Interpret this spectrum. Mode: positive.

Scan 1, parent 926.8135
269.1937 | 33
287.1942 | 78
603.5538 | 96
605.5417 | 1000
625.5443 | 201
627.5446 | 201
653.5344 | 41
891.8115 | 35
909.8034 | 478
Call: The ion is C59H108NO6+. A better scan would help confirm this. Eluted at 1673 s.

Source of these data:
Organism: Homo sapiens
Acquired on: LTQ Velos ETD
This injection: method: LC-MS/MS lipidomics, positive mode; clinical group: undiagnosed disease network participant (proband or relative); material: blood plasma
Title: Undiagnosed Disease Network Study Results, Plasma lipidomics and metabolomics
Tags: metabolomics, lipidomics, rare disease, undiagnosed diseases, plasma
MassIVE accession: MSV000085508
